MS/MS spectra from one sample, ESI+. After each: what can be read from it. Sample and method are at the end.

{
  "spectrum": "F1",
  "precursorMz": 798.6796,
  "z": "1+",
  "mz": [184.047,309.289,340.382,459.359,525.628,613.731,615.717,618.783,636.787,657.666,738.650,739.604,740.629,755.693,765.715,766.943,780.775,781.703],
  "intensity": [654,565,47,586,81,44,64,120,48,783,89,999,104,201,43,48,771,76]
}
Ion formula C47H92NO8+; adduct and structure open. This scan alone may not settle the call. It comes off at 3730 s.

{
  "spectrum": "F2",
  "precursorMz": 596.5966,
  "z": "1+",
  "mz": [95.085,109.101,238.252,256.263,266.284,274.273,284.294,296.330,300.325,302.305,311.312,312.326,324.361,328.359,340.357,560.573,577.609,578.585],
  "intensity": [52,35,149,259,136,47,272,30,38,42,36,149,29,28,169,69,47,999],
  "assignment": ["C7H11+","","C16H32N+","C16H34NO+","C18H36N+","C16H36NO2+","C18H38NO+","","","C18H40NO2+","","C20H42NO+","","","C22H46NO+","C38H74NO+ (loss of 2 H2O)","","C38H76NO2+ (loss of H2O)"]
}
A weak lead: Cer 38:0;O2, C38H77NO3, [M+H]+. (p = 0.59). It comes off at 3739 s.

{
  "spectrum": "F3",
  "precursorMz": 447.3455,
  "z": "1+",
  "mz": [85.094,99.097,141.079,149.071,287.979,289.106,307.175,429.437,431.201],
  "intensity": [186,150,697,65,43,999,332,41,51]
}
Ion formula C28H47O4+; adduct and structure open. This scan alone may not settle the call. Much of the strong signal is not assigned to this ion. It comes off at 3741 s.

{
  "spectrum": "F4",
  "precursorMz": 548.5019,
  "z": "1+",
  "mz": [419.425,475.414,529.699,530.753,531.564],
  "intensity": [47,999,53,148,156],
  "assignment": ["C29H55O+","C31H55O3+ (loss of C4H11N)","","",""]
}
Ion formula probably C35H66NO3+. This scan alone may not settle the call. (p = 0.77). It comes off at 3702 s.

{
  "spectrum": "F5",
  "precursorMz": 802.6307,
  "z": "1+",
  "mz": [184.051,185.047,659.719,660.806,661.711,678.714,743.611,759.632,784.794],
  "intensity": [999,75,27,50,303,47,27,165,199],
  "assignment": ["C12H8O2+•","","","","","","","",""]
}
Ion formula probably C45H89NO8P+. This scan alone may not settle the call. (p = 0.67). It comes off at 3712 s.

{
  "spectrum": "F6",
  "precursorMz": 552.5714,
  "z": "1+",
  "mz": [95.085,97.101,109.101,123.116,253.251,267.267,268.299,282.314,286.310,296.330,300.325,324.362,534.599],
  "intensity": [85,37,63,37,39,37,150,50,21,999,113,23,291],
  "assignment": ["C7H11+","","C8H13+","","","","C18H38N+","C19H40N+","","C20H42N+","C19H42NO+","",""]
}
Ion formula probably C36H74NO2+. This scan alone may not settle the call. (p = 0.70). It comes off at 3721 s.

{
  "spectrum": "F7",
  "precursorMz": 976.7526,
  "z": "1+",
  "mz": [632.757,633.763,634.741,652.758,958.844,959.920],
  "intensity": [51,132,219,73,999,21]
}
Ion formula C54H104NO13+; adduct and structure open. The selected precursor is its M+2 isotope peak. It comes off at 3726 s.

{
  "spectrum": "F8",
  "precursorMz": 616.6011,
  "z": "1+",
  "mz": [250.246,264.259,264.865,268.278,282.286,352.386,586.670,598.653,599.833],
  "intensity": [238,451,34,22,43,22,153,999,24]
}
Ion formula C41H78NO2+; adduct and structure open. This scan alone may not settle the call. Much of the strong signal is not assigned to this ion. It comes off at 3747 s.

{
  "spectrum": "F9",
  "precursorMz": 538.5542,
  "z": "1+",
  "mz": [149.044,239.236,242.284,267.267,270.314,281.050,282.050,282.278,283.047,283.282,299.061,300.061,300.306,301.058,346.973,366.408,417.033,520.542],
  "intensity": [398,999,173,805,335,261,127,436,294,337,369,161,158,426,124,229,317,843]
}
Low-mass fragments fit 149.044 C5H9O5+. It comes off at 3699 s.

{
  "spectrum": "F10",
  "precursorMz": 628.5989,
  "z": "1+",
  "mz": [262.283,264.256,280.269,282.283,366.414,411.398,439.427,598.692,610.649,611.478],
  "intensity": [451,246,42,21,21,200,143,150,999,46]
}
Ion formula C42H78NO2+; adduct and structure open. This scan alone may not settle the call. Much of the strong signal is not assigned to this ion. It comes off at 3705 s.

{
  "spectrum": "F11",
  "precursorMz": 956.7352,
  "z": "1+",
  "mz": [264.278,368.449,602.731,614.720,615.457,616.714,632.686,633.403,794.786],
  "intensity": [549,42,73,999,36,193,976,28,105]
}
Ion formula C54H102NO12+; adduct and structure open. This scan alone may not settle the call. It comes off at 3731 s.

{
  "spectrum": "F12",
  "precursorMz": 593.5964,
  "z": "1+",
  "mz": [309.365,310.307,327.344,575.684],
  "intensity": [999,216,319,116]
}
Ion formula C38H77N2O2+; adduct and structure open. This scan alone may not settle the call. Much of the strong signal is not assigned to this ion. It comes off at 3742 s.

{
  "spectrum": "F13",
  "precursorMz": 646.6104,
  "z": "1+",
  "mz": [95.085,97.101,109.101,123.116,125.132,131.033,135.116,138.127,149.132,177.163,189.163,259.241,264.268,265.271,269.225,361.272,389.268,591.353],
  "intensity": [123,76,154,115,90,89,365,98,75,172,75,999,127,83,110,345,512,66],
  "assignment": ["C7H11+","C7H13+","C8H13+","C9H15+","C9H17+","","C10H15+","","C11H17+","C13H21+","C14H21+","C19H31+","C18H34N+","","C20H29+","","",""]
}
Ion formula probably C42H80NO3+. This scan alone may not settle the call. (p = 0.72). It comes off at 3708 s.

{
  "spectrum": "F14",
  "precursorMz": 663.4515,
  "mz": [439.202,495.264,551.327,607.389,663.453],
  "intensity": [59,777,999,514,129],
  "assignment": ["C26H32O4P+","C30H40O4P+","C34H48O4P+","C38H56O4P+ (loss of C4H8)","C42H64O4P+ precursor"]
}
[M+H]+ of C42H63O4P; probably Tris(2,4-di-tert-butylphenyl)phosphate, CC(C)(C)c1ccc(OP(=O)(Oc2ccc(C(C)(C)C)cc2C(C)(C)C)Oc2ccc(C(C)(C)C)cc2C(C)(C)C)c(C(C)(C)C)c1 or a near isomer. Likely class: Organic phosphoric acids and derivatives. (p = 0.75). It comes off at 3742 s.
Ranked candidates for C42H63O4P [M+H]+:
  0.40 Tris(2,4-di-tert-butylphenyl)phosphate, CC(C)(C)c1ccc(OP(=O)(Oc2ccc(C(C)(C)C)cc2C(C)(C)C)Oc2ccc(C(C)(C)C)cc2C(C)(C)C)c(C(C)(C)C)c1
  0.04 tris(3,5-ditert-butylphenyl) phosphate, CC(C)(C)c1cc(OP(=O)(Oc2cc(C(C)(C)C)cc(C(C)(C)C)c2)Oc2cc(C(C)(C)C)cc(C(C)(C)C)c2)cc(C(C)(C)C)c1
  0.56 something else

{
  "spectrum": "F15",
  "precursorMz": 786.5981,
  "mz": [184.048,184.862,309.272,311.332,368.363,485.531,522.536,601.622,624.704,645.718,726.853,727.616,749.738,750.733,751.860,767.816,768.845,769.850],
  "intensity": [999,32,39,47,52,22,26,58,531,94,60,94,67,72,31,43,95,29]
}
Ion formula probably C44H85NO8P+. Likely class: Glycerophospholipids. (p = 0.75). It comes off at 3726 s.

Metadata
Source: Homo sapiens
Acquired on: LTQ Orbitrap Velos
Time: 0 h
Material: primary lung fibroblasts
Method: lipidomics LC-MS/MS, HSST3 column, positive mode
Treatment: icMERS-CoV infection
Data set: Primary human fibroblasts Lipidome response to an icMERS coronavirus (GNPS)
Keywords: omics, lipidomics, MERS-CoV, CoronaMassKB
